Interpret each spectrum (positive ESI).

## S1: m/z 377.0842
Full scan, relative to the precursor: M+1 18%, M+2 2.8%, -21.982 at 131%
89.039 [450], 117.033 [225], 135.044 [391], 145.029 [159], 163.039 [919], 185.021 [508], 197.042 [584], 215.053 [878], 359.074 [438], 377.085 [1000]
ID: [M+Na]+ of C16H18O9, probably Chlorogenic Acid, O=C(C=Cc1ccc(O)c(O)c1)OC1CC(O)(C(=O)O)CC(O)C1O. Likely class: Organooxygen compounds. Confidence 0.72. RT 4.0 min. Collision energy 60.
Candidates for C16H18O9 [M+Na]+, with the chance of each: Chlorogenic Acid, O=C(C=Cc1ccc(O)c(O)c1)OC1CC(O)(C(=O)O)CC(O)C1O: 0.72; Cryptochlorogenic acid, O=C(C=Cc1ccc(O)c(O)c1)OC1C(O)CC(O)(C(=O)O)CC1O: 0.05; 1-Caffeoylquinic acid, O=C(C=Cc1ccc(O)c(O)c1)OC1(C(=O)O)CC(O)C(O)C(O)C1: 0.03; other: 0.20
Peak formulas, by exact mass: m/z 377.085 C16H18NaO9+ precursor; m/z 359.074 C16H16NaO8+ (H2O lost); m/z 215.053 C7H12NaO6+; m/z 197.042 C7H10NaO5+; m/z 185.021 C9H6NaO3+; m/z 163.039 C9H7O3+ caffeoyl acylium; m/z 145.029 C9H5O2+; m/z 135.044 C8H7O2+ (piece *C=Cc1ccc(O)c(O)c1); m/z 117.033 C8H5O+; m/z 89.039 C7H5+

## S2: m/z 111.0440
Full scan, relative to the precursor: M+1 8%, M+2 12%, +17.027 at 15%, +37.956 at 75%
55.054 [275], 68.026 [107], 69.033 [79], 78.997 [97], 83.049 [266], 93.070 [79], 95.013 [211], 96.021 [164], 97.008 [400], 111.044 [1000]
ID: C6H7O2+; most likely C6H6O2 as [M+H]+. No structure assigned. Confidence 0.85. RT 3.5 min. Collision energy 60.
Candidates for C6H6O2 [M+H]+, with the chance of each: 2-Acetylfuran, CC(=O)c1ccco1: 0.06; Hydroquinone, Oc1ccc(O)cc1: 0.06; Resorcinol, Oc1cccc(O)c1: 0.06; Catechol, Oc1ccccc1O: 0.04; other: 0.78
Peak formulas, by exact mass: m/z 111.044 C6H7O2+ precursor; m/z 96.021 C5H4O2+•; m/z 95.013 C5H3O2+ (CH4 lost); m/z 83.049 C5H7O+ (CO lost); m/z 69.033 C4H5O+ (C2H2O lost); m/z 55.054 C4H7+ (C2O2 lost)

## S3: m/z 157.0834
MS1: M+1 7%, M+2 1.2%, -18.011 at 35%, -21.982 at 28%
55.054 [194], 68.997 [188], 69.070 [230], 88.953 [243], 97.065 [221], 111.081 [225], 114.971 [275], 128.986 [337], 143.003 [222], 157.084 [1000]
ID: No formula scored well. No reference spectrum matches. RT 3.3 min. Collision energy 60.

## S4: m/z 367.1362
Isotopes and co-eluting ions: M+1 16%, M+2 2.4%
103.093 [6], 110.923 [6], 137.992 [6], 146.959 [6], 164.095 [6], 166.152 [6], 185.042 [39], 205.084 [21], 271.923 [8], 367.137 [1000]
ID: Best ion formula, uncertain: C16H24NaO8+. Confidence 0.88. RT 4.0 min. Collision energy 60.
Peak formulas, by exact mass: m/z 367.137 C16H24NaO8+ precursor; m/z 205.084 C10H14NaO3+; m/z 185.042 C6H10NaO5+

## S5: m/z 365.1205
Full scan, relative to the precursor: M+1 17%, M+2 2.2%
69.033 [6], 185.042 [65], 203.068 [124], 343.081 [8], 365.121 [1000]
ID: C16H22NaO8+; most likely C16H22O8 as [M+Na]+. No structure assigned. Confidence 0.71. RT 4.3 min. Collision energy 60.
Candidates for C16H22O8 [M+Na]+, with the chance of each: Myzodendrone, CC(=O)CCc1ccc(O)c(OC2OC(CO)C(O)C(O)C2O)c1: 0.07; COC(=O)CCc1ccc(OC2OC(CO)C(O)C(O)C2O)cc1: 0.07; CC(=O)c1ccc(OC2OC(CO)C(O)C(O)C2O)cc1CCO: 0.03; other: 0.83
Peak formulas, by exact mass: m/z 365.121 C16H22NaO8+ precursor; m/z 203.068 C10H12NaO3+; m/z 185.042 C6H10NaO5+; m/z 69.033 C4H5O+

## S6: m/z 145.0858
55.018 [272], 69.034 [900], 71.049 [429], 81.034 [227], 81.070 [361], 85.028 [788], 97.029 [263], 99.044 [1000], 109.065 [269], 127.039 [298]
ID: C7H13O3+; most likely C7H12O3 as [M+H]+. No structure assigned. Confidence 0.88. The spectrum may be mixed. RT 3.7 min. Collision energy 60.
Peak formulas, by exact mass: m/z 109.065 C7H9O+ (2 H2O lost); m/z 99.044 C5H7O2+ (C2H6O lost); m/z 97.029 C5H5O2+ (C2H8O lost); m/z 85.028 C4H5O2+ (C3H8O lost); m/z 81.070 C6H9+ (CH2O2 + H2O lost); m/z 81.034 C5H5O+ (C2H8O2 lost); m/z 71.049 C4H7O+ (C3H6O2 lost); m/z 69.034 C4H5O+ (C3H8O2 lost); m/z 55.018 C3H3O+ (C4H10O2 lost)

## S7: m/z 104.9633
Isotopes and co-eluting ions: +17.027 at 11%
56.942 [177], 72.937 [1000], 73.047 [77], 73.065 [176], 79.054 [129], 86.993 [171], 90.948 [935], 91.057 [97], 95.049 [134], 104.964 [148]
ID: Reads as iron adduct ion (FeCH5O2+). Confidence 0.97. RT 3.5 min. Collision energy 60.

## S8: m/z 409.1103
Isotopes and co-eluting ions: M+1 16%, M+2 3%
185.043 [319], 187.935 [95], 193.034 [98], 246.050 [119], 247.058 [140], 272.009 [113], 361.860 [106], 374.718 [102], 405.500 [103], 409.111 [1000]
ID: Best ion formula, uncertain: C17H22NaO10+. Confidence 0.71. RT 4.1 min. Collision energy 60.
Peak formulas, by exact mass: m/z 409.111 C17H22NaO10+ precursor; m/z 247.058 C11H12NaO5+; m/z 246.050 C11H11NaO5+•; m/z 193.034 C6H9O7+; m/z 185.043 C6H10NaO5+

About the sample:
Organism or sample type: Cormus domestica
MS platform: Thermo Q Exactive Orbitrap
Preparation in this study: Freeze-dried fruit extracted with cold ethanol:water (4:1), sonicated, centrifuged. UPLC BEH C18, water/methanol with 0.1% formic acid gradient, Q Exactive Orbitrap positive mode, Compound Discoverer processing.
Method: positive mode, data-dependent top5 MS2
Time: T3 (ripening stage 3)
Material: fruit
Extract: ethanol:water 4:1
Sample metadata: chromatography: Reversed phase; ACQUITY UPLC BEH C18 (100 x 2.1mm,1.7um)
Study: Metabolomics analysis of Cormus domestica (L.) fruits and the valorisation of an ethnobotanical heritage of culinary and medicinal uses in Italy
